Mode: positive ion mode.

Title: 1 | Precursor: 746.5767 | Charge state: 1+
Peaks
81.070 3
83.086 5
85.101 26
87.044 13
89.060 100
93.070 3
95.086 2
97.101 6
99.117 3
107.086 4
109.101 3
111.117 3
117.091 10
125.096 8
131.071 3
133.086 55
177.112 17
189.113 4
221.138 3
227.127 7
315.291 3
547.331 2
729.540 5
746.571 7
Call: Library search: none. Formula candidates: C41H80NO10+, score 0.35. Small ions: 133.086 C6H13O3+, 125.096 C8H13O+, 117.091 C6H13O2+, 97.101 C7H13+, 89.060 C4H9O2+, 87.044 C4H7O2+, 85.101 C6H13+. Retention 6.4 min.

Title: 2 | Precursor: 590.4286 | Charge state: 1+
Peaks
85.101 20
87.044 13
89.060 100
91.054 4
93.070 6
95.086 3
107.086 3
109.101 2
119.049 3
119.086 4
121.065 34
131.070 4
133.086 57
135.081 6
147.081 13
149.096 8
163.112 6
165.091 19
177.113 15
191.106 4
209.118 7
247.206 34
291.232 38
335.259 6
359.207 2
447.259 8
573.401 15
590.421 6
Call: [M+NH4]+ of C31H56O9; a weak lead is CCCCCCCCCc1ccc(OCCOCCOCCOCCOCCOCCOCCOCCO)cc1 or something close to it. (p = 0.52). Retention 6.4 min.
Structure candidates for C31H56O9 [M+NH4]+, most likely first: CCCCCCCCCc1ccc(OCCOCCOCCOCCOCCOCCOCCOCCO)cc1: 30%; CCCCCCC(C)(C)c1ccc(OCCOCCOCCOCCOCCOCCOCCOCCO)cc1: 20%; something else: 50%
Peak formulas, by exact mass: 85.101 C6H13+; 87.044 C4H7O2+; 91.054 C7H7+; 93.070 C7H9+; 121.065 C8H9O+; 131.070 C6H11O3+; 135.081 C9H11O+; 147.081 C10H11O+; 149.096 C10H13O+; 163.112 C11H15O+; 165.091 C10H13O2+; 209.118 C12H17O3+; 247.206 C17H27O+; 291.232 C19H31O2+; 447.259 C22H39O9+; 573.401 C31H57O9+ (loss of NH3); 590.421 precursor

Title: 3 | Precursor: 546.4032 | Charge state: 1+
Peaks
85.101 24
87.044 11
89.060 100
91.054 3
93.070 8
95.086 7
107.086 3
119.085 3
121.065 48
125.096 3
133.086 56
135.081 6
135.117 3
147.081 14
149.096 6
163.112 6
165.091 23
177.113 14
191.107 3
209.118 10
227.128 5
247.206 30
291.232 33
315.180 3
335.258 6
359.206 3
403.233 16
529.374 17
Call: [M+NH4]+ of C29H52O8; a weak lead is CCCCCCCCCc1ccc(OCCOCCOCCOCCOCCOCCOCCO)cc1 or something close to it. (p = 0.52). Retention 6.4 min.
Structure candidates for C29H52O8 [M+NH4]+, most likely first: CCCCCCCCCc1ccc(OCCOCCOCCOCCOCCOCCOCCO)cc1: 22%; CCCCCCC(C)(C)c1ccc(OCCOCCOCCOCCOCCOCCOCCO)cc1: 18%; something else: 60%
Peak formulas, by exact mass: 85.101 C6H13+; 87.044 C4H7O2+; 93.070 C7H9+; 95.086 C7H11+; 121.065 C8H9O+; 135.081 C9H11O+; 147.081 C10H11O+; 149.096 C10H13O+; 163.112 C11H15O+; 165.091 C10H13O2+; 209.118 C12H17O3+; 227.128 C12H19O4+; 247.206 C17H27O+; 291.232 C19H31O2+; 403.233 C20H35O8+; 529.374 C29H53O8+ (loss of NH3)

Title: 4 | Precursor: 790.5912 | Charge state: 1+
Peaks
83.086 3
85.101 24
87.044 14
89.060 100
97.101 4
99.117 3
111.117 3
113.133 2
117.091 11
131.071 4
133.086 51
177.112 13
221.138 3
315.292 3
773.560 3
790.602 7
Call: C39H84NO14+; most likely C39H80O14 as [M+NH4]+. No structure assigned. (p = 0.84). Retention 6.4 min.
Structure candidates for C39H80O14 [M+NH4]+, most likely first: CCCCCCCCCCCCCOCCOCCOCCOCCOCCOCCOCCOCCOCCOCCOCCOCCOCCO: 45%; CC(C)CCCCCCCCCCOCCOCCOCCOCCOCCOCCOCCOCCOCCOCCOCCOCCOCCO: 5%; something else: 50%
Peak formulas, by exact mass: 85.101 C6H13+; 87.044 C4H7O2+; 89.060 C4H9O2+; 117.091 C6H13O2+; 131.071 C6H11O3+; 133.086 C6H13O3+; 177.112 C8H17O4+

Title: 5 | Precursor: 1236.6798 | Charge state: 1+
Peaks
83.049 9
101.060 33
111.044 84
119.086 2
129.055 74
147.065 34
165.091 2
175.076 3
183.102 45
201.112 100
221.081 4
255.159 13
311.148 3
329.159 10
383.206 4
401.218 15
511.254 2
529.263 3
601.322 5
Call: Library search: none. Formula: undetermined. Small ions: 147.065 C6H11O4+, 129.055 C6H9O3+, 111.044 C6H7O2+, 101.060 C5H9O2+, 83.049 C5H7O+. Retention 6.4 min.

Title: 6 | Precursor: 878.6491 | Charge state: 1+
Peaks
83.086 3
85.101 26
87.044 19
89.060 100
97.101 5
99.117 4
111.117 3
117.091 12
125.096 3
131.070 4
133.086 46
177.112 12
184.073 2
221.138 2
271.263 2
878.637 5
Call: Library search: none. Formula: undetermined. Small ions: 133.086 C6H13O3+, 117.091 C6H13O2+, 97.101 C7H13+, 89.060 C4H9O2+, 87.044 C4H7O2+, 85.101 C6H13+. Retention 6.4 min.

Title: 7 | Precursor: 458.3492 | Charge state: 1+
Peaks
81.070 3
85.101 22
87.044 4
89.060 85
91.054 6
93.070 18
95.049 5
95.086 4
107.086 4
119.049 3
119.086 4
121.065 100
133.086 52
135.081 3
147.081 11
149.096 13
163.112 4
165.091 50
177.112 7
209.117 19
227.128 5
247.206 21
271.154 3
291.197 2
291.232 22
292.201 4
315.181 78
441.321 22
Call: [M+NH4]+ of C25H44O6; a weak lead is CCCCCCCCCc1ccc(OCCOCCOCCOCCOCCO)cc1 or something close to it. (p = 0.51). Retention 6.4 min.
Structure candidates for C25H44O6 [M+NH4]+, most likely first: CCCCCCC(C)(C)c1ccc(OCCOCCOCCOCCOCCO)cc1: 28%; CCCCCCCCCc1ccc(OCCOCCOCCOCCOCCO)cc1: 14%; something else: 58%
Peak formulas, by exact mass: 85.101 C6H13+; 91.054 C7H7+; 93.070 C7H9+; 95.049 C6H7O+; 121.065 C8H9O+; 147.081 C10H11O+; 149.096 C10H13O+; 163.112 C11H15O+; 165.091 C10H13O2+; 209.117 C12H17O3+; 227.128 C12H19O4+; 247.206 C17H27O+; 315.181 C16H27O6+; 441.321 C25H45O6+ (loss of NH3)

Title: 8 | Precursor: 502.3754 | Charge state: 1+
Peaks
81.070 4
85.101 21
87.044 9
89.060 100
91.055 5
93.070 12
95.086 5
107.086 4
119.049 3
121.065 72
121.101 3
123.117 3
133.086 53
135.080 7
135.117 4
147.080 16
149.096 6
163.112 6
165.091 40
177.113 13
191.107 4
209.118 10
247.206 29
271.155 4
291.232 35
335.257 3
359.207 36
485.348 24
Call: [M+NH4]+ of C27H48O7; a weak lead is CCCCCCCCCc1ccc(OCCOCCOCCOCCOCCOCCO)cc1 or something close to it. (p = 0.51). Retention 6.4 min.
Structure candidates for C27H48O7 [M+NH4]+, most likely first: CCCCCCC(C)(C)c1ccc(OCCOCCOCCOCCOCCOCCO)cc1: 21%; CCCCCCCCCc1ccc(OCCOCCOCCOCCOCCOCCO)cc1: 14%; something else: 65%
Peak formulas, by exact mass: 85.101 C6H13+; 87.044 C4H7O2+; 91.055 C7H7+; 93.070 C7H9+; 95.086 C7H11+; 121.065 C8H9O+; 135.080 C9H11O+; 147.080 C10H11O+; 149.096 C10H13O+; 163.112 C11H15O+; 165.091 C10H13O2+; 209.118 C12H17O3+; 247.206 C17H27O+; 271.155 C14H23O5+; 359.207 C18H31O7+; 485.348 C27H49O7+ (loss of NH3)

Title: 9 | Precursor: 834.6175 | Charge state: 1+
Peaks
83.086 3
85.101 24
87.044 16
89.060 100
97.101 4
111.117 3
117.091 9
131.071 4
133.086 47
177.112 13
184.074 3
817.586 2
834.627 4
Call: [M+NH4]+ of C41H84O15; a weak lead is CCCCCCCCCCCCCOCCOCCOCCOCCOCCOCCOCCOCCOCCOCCOCCOCCOCCOCCO or something close to it. (p = 0.51). Retention 6.4 min.
Structure candidates for C41H84O15 [M+NH4]+, most likely first: CCCCCCCCCCCCCOCCOCCOCCOCCOCCOCCOCCOCCOCCOCCOCCOCCOCCOCCO: 37%; CC(C)CCCCCCCCCCOCCOCCOCCOCCOCCOCCOCCOCCOCCOCCOCCOCCOCCOCCO: 5%; something else: 58%
Peak formulas, by exact mass: 85.101 C6H13+; 87.044 C4H7O2+; 89.060 C4H9O2+; 117.091 C6H13O2+; 131.071 C6H11O3+; 133.086 C6H13O3+; 177.112 C8H17O4+

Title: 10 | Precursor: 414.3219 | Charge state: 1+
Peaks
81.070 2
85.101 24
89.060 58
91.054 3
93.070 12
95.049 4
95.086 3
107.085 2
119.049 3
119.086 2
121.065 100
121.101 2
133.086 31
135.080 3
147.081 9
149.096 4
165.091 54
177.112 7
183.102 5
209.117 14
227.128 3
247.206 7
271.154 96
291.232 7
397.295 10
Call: C23H44NO5+; most likely C23H40O5 as [M+NH4]+. No structure assigned. (p = 1.00). Retention 6.4 min.
Structure candidates for C23H40O5 [M+NH4]+, most likely first: CCCCCCC(C)(C)c1ccc(OCCOCCOCCOCCO)cc1: 30%; something else: 70%
Peak formulas, by exact mass: 85.101 C6H13+; 93.070 C7H9+; 95.049 C6H7O+; 121.065 C8H9O+; 147.081 C10H11O+; 165.091 C10H13O2+; 183.102 C10H15O3+; 209.117 C12H17O3+; 271.154 C14H23O5+; 397.295 C23H41O5+ (loss of NH3)

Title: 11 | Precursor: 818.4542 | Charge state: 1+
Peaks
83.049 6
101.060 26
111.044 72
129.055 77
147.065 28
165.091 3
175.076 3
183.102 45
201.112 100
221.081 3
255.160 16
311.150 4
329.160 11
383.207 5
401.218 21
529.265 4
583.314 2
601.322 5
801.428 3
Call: [M+NH4]+ of C40H64O16; best candidate, uncertain: O=C1CCCCC(=O)OCCCCOC(=O)CCCCC(=O)OCCCCOC(=O)CCCCC(=O)OCCCCOC(=O)CCCCC(=O)OCCCCO1. (p = 0.61). Retention 6.5 min.
Structure candidates for C40H64O16 [M+NH4]+, most likely first: O=C1CCCCC(=O)OCCCCOC(=O)CCCCC(=O)OCCCCOC(=O)CCCCC(=O)OCCCCOC(=O)CCCCC(=O)OCCCCO1: 61%; something else: 39%
Peak formulas, by exact mass: 83.049 C5H7O+; 101.060 C5H9O2+; 111.044 C6H7O2+; 129.055 C6H9O3+; 147.065 C6H11O4+; 183.102 C10H15O3+; 201.112 C10H17O4+; 255.160 C14H23O4+; 329.160 C16H25O7+; 383.207 C20H31O7+; 401.218 C20H33O8+; 601.322 C30H49O12+

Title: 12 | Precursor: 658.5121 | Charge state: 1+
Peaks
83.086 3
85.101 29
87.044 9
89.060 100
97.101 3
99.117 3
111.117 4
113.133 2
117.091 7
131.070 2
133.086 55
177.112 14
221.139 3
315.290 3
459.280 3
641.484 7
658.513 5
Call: [M+NH4]+ of C33H68O11; a weak lead is C13-Alcohol-10-ethoxylate, CCCCCCCCCCCCCOCCOCCOCCOCCOCCOCCOCCOCCOCCOCCO or something close to it. (p = 0.52). Retention 6.5 min.
Structure candidates for C33H68O11 [M+NH4]+, most likely first: C13-Alcohol-10-ethoxylate, CCCCCCCCCCCCCOCCOCCOCCOCCOCCOCCOCCOCCOCCOCCO: 41%; CC(C)CCCCCCCCCCOCCOCCOCCOCCOCCOCCOCCOCCOCCOCCO: 5%; something else: 54%
Peak formulas, by exact mass: 85.101 C6H13+; 87.044 C4H7O2+; 89.060 C4H9O2+; 117.091 C6H13O2+; 133.086 C6H13O3+; 177.112 C8H17O4+; 641.484 C33H69O11+ (loss of NH3); 658.513 precursor

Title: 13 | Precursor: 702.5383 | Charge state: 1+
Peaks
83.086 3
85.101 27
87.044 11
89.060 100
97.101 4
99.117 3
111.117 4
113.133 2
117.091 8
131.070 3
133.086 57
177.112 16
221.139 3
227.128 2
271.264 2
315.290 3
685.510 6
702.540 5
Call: C35H76NO12+; most likely C35H72O12 as [M+NH4]+. No structure assigned. (p = 0.80). Retention 6.5 min.
Structure candidates for C35H72O12 [M+NH4]+, most likely first: CCCCCCCCCCCCCOCCOCCOCCOCCOCCOCCOCCOCCOCCOCCOCCO: 47%; CC(C)CCCCCCCCCCOCCOCCOCCOCCOCCOCCOCCOCCOCCOCCOCCO: 4%; something else: 49%
Peak formulas, by exact mass: 85.101 C6H13+; 87.044 C4H7O2+; 89.060 C4H9O2+; 117.091 C6H13O2+; 133.086 C6H13O3+; 177.112 C8H17O4+; 685.510 C35H73O12+ (loss of NH3); 702.540 precursor

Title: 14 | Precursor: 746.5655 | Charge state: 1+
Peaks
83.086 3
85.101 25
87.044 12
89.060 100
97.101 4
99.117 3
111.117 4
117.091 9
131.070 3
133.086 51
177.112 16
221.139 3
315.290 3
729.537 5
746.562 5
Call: [M+NH4]+ of C37H76O13; a weak lead is CCCCCCCCCCCCCOCCOCCOCCOCCOCCOCCOCCOCCOCCOCCOCCOCCO or something close to it. (p = 0.51). Retention 6.5 min.
Structure candidates for C37H76O13 [M+NH4]+, most likely first: CCCCCCCCCCCCCOCCOCCOCCOCCOCCOCCOCCOCCOCCOCCOCCOCCO: 37%; CC(C)CCCCCCCCCCOCCOCCOCCOCCOCCOCCOCCOCCOCCOCCOCCOCCO: 4%; something else: 59%
Peak formulas, by exact mass: 85.101 C6H13+; 87.044 C4H7O2+; 89.060 C4H9O2+; 97.101 C7H13+; 117.091 C6H13O2+; 133.086 C6H13O3+; 177.112 C8H17O4+; 729.537 C37H77O13+ (loss of NH3); 746.562 precursor

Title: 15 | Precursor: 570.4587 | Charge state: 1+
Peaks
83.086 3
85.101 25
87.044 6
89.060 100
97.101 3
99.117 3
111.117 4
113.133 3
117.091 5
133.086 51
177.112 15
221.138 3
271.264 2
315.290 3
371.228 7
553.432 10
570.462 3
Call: C29H64NO9+; most likely C29H60O9 as [M+NH4]+. No structure assigned. (p = 0.98). Retention 6.6 min.
Structure candidates for C29H60O9 [M+NH4]+, most likely first: CCCCCCCCCCCCCOCCOCCOCCOCCOCCOCCOCCOCCO: 24%; CCCCCCCCCCCCOCCOCCOCCOCCOCCOCCOCCOCCOC: 4%; CC(C)CCCCCCCCCCOCCOCCOCCOCCOCCOCCOCCOCCO: 3%; something else: 69%
Peak formulas, by exact mass: 85.101 C6H13+; 87.044 C4H7O2+; 89.060 C4H9O2+; 117.091 C6H13O2+; 133.086 C6H13O3+; 177.112 C8H17O4+; 371.228 C16H35O9+; 553.432 C29H61O9+ (loss of NH3); 570.462 precursor

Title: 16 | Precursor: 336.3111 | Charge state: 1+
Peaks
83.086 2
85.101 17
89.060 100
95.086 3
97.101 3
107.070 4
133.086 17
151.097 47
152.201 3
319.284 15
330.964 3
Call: [M+NH4]+ of C18H38O4; probably Triethylene Glycol Monododecyl Ether, CCCCCCCCCCCCOCCOCCOCCO or a near isomer. (p = 0.72). Retention 6.6 min.
Structure candidates for C18H38O4 [M+NH4]+, most likely first: Triethylene Glycol Monododecyl Ether, CCCCCCCCCCCCOCCOCCOCCO: 72%; 2-[2-[2-(10-methylundecoxy)ethoxy]ethoxy]ethanol, CC(C)CCCCCCCCCOCCOCCOCCO: 6%; 2-[2-[2-(3-methylundecoxy)ethoxy]ethoxy]ethanol, CCCCCCCCC(C)CCOCCOCCOCCO: 5%; 2-[2-[2-(9-methylundecoxy)ethoxy]ethoxy]ethanol, CCC(C)CCCCCCCCOCCOCCOCCO: 4%; 2-[2-[2-(5-methylundecoxy)ethoxy]ethoxy]ethanol, CCCCCCC(C)CCCCOCCOCCOCCO: 3%; something else: 10%
Peak formulas, by exact mass: 85.101 C6H13+; 107.070 C4H11O3+; 151.097 C6H15O4+; 319.284 C18H39O4+ (loss of NH3)

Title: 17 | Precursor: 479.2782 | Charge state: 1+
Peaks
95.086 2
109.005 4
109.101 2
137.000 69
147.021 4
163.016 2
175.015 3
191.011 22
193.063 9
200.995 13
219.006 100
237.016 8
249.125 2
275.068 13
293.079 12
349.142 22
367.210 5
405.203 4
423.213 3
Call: Ion formula probably C23H44O8P+. (p = 0.51). Retention 6.7 min.
Peak formulas, by exact mass: 109.005 C2H6O3P+; 137.000 C3H6O4P+; 147.021 C5H8O3P+; 191.011 C6H8O5P+; 193.063 C7H14O4P+; 200.995 C7H6O5P+; 219.006 C7H8O6P+; 237.016 C7H10O7P+; 293.079 C11H18O7P+; 349.142 C15H26O7P+

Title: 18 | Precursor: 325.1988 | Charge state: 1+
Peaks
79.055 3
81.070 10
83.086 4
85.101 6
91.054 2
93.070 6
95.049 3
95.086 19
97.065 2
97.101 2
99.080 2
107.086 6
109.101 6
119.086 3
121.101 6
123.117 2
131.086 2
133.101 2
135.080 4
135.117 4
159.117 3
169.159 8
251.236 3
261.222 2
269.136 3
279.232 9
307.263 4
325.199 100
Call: C16H30NaO5+; most likely C16H30O5 as [M+Na]+. No structure assigned. Another ion of the same compound would help confirm this. (p = 0.84). Retention 6.7 min.
Peak formulas, by exact mass: 79.055 C6H7+; 81.070 C6H9+; 83.086 C6H11+; 85.101 C6H13+; 91.054 C7H7+; 93.070 C7H9+; 95.049 C6H7O+; 95.086 C7H11+; 97.065 C6H9O+; 97.101 C7H13+; 99.080 C6H11O+; 107.086 C8H11+; 109.101 C8H13+; 119.086 C9H11+; 121.101 C9H13+; 123.117 C9H15+; 131.086 C10H11+; 133.101 C10H13+; 135.080 C9H11O+; 135.117 C10H15+; 159.117 C12H15+; 169.159 C11H21O+; 269.136 C12H22NaO5+ (loss of C4H8); 325.199 precursor

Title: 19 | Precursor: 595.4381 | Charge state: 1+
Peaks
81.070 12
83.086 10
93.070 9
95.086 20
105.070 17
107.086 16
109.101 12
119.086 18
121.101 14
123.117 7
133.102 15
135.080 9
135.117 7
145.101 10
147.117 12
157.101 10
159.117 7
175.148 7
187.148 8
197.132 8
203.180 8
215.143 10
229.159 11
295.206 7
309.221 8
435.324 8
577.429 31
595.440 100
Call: Ion formula probably C38H59O5+. A better scan would help confirm this. (p = 0.77). Retention 6.7 min.
Peak formulas, by exact mass: 81.070 C6H9+; 83.086 C6H11+; 93.070 C7H9+; 95.086 C7H11+; 105.070 C8H9+; 107.086 C8H11+; 109.101 C8H13+; 119.086 C9H11+; 121.101 C9H13+; 123.117 C9H15+; 133.102 C10H13+; 135.080 C9H11O+; 135.117 C10H15+; 145.101 C11H13+; 147.117 C11H15+; 157.101 C12H13+; 159.117 C12H15+; 175.148 C13H19+; 187.148 C14H19+; 197.132 C15H17+; 203.180 C15H23+; 215.143 C15H19O+; 229.159 C16H21O+; 295.206 C21H27O+; 309.221 C22H29O+; 595.440 precursor

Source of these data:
Organism listed for the study: Homo sapiens
MS platform: Q Exactive
Sample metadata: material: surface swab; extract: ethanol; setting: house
Study: Homechem LCMS data
